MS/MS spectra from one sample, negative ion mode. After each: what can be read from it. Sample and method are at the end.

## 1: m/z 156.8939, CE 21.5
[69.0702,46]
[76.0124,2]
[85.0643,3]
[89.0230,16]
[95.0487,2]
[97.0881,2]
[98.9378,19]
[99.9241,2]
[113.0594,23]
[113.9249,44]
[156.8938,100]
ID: Reads as inorganic or metal-containing ion. A better scan would help confirm this. Estimated probability 0.78. The spectrum may be mixed. It comes off at 2052 s.

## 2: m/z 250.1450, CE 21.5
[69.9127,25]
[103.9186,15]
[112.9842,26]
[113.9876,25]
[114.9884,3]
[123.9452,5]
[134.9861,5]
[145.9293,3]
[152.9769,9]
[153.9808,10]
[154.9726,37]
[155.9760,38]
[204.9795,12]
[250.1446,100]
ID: Reads as inorganic or metal-containing ion. Estimated probability 0.80. The spectrum may be mixed. It comes off at 2049 s.

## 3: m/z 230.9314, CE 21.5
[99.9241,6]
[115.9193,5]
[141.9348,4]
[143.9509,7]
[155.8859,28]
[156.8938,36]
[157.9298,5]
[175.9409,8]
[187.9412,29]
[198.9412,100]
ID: Reads as inorganic or metal-containing ion. Estimated probability 0.80. It comes off at 2045 s.

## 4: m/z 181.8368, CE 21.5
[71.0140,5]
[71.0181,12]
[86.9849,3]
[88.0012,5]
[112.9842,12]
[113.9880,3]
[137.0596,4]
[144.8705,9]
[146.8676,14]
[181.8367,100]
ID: Reads as inorganic or metal-containing ion. Estimated probability 0.80. It comes off at 2050 s.

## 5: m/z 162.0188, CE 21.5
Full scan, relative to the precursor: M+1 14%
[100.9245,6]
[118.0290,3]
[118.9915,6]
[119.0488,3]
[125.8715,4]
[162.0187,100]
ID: Reads as inorganic or metal-containing ion. A better scan would help confirm this. Estimated probability 0.78. It comes off at 2045 s.

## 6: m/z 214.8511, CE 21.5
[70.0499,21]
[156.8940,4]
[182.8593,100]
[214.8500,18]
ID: Reads as inorganic or metal-containing ion. A better scan would help confirm this. Estimated probability 0.78. The spectrum may be mixed. It comes off at 2049 s.

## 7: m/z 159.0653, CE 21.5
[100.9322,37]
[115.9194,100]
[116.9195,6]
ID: Reads as inorganic or metal-containing ion. Estimated probability 0.80. The spectrum may be mixed. It comes off at 2042 s.

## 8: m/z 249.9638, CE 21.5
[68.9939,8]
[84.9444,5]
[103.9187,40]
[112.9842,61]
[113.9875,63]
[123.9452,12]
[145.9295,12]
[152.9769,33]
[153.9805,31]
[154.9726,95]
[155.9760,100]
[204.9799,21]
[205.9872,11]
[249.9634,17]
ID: Reads as inorganic or metal-containing ion. Estimated probability 0.80. The spectrum may be mixed. It comes off at 2041 s.

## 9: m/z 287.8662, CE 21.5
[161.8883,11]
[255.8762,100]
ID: Reads as inorganic or metal-containing ion. A better scan would help confirm this. Estimated probability 0.78. It comes off at 2047 s.

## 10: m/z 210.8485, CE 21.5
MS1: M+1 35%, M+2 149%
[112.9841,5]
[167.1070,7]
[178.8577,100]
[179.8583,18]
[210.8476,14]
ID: Reads as inorganic or metal-containing ion. Estimated probability 0.80. It comes off at 2053 s.

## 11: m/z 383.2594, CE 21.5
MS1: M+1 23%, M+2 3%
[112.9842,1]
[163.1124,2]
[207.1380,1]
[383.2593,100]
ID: Likely formula C25H36O3 ([M-H]-, ion C25H35O3-). It comes off at 2044 s.

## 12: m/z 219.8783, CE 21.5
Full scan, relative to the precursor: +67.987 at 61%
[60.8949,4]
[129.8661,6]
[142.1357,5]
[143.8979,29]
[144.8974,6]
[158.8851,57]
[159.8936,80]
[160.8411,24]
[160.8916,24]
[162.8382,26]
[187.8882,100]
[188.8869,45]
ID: Reads as inorganic or metal-containing ion. Estimated probability 0.80. It comes off at 2046 s.

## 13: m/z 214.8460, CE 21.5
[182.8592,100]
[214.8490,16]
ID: Reads as inorganic or metal-containing ion. A better scan would help confirm this. Estimated probability 0.78. The spectrum may be mixed. It comes off at 2044 s.

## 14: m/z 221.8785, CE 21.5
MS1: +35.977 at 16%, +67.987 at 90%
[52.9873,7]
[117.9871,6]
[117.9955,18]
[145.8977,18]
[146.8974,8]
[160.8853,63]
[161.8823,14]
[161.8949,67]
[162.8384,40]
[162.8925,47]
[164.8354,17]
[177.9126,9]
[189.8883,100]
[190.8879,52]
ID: Reads as inorganic or metal-containing ion. Estimated probability 0.80. It comes off at 2047 s.

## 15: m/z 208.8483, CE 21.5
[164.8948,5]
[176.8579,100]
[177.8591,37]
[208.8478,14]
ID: Reads as inorganic or metal-containing ion. Estimated probability 0.80. It comes off at 2047 s.

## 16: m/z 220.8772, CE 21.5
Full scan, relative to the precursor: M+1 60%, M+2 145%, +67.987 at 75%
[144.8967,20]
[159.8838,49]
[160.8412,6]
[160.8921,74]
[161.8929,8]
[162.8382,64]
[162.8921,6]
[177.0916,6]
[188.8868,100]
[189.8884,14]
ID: Reads as inorganic or metal-containing ion. Estimated probability 0.80. It comes off at 2046 s.

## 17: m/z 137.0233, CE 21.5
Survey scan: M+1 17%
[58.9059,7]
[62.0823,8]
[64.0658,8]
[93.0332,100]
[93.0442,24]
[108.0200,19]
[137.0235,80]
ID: Precursor loses CO2 to 93.0332. No formula scored well. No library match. It comes off at 2044 s.

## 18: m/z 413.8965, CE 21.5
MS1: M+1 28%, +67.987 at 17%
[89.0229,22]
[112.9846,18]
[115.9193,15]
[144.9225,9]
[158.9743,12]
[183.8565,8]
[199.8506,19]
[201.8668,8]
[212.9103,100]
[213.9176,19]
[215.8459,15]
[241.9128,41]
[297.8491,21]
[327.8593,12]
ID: Reads as inorganic or metal-containing ion. Estimated probability 0.80. It comes off at 2050 s.

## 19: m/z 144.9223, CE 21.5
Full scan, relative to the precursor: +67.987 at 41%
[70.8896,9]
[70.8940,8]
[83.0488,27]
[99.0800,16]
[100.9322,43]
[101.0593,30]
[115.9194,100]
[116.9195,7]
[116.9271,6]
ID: Reads as inorganic or metal-containing ion. Estimated probability 0.80. It comes off at 2043 s.

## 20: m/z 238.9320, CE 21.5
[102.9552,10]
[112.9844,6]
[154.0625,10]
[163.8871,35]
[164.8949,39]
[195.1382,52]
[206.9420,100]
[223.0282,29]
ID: Reads as inorganic or metal-containing ion. Estimated probability 0.80. The spectrum may be mixed. It comes off at 2042 s.

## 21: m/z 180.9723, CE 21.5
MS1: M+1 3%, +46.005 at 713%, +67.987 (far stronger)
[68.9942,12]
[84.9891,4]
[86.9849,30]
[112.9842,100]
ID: Reads as inorganic or metal-containing ion. Estimated probability 0.80. It comes off at 2048 s.

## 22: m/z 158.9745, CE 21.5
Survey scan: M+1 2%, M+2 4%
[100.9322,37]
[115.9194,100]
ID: Reads as inorganic or metal-containing ion. Estimated probability 0.80. It comes off at 2052 s.

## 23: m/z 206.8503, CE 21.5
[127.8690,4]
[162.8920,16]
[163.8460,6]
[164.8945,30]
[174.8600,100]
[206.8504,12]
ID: Reads as inorganic or metal-containing ion. Estimated probability 0.80. The spectrum may be mixed. It comes off at 2045 s.

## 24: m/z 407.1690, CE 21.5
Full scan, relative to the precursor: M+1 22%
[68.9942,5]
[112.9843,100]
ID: Composition C19H26F3O6-; not identified further. This ion alone may not settle the call. It comes off at 2048 s.

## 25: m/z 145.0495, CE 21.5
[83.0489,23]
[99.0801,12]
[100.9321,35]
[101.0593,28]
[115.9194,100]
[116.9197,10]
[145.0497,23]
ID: Reads as inorganic or metal-containing ion. A better scan would help confirm this. Estimated probability 0.78. The spectrum may be mixed. It comes off at 2043 s.

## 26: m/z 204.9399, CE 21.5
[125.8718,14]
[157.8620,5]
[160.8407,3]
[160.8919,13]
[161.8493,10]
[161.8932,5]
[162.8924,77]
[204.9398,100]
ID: Reads as inorganic or metal-containing ion. Estimated probability 0.80. It comes off at 2048 s.

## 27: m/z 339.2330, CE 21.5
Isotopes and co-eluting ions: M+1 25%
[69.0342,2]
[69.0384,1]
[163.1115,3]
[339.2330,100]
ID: Composition C23H31O2-; not identified further. A better scan would help confirm this. It comes off at 2043 s.

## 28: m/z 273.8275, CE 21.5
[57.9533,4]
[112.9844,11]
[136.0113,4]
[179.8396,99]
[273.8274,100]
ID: Reads as inorganic or metal-containing ion. A better scan would help confirm this. Estimated probability 0.78. It comes off at 2052 s.

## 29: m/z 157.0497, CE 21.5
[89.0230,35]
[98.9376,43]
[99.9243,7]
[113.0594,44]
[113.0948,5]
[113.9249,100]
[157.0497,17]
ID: Reads as inorganic or metal-containing ion. A better scan would help confirm this. Estimated probability 0.78. The spectrum may be mixed. It comes off at 2053 s.

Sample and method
Source: Solanum lycopersicum
MS platform: Thermo Q Exactive Plus Orbitrap
Extract: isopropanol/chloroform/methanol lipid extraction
Treatment: hypoxia (48 h waterlogging)
Material: roots
Method: C30 reversed phase, negative mode
Strain: Moneymaker
This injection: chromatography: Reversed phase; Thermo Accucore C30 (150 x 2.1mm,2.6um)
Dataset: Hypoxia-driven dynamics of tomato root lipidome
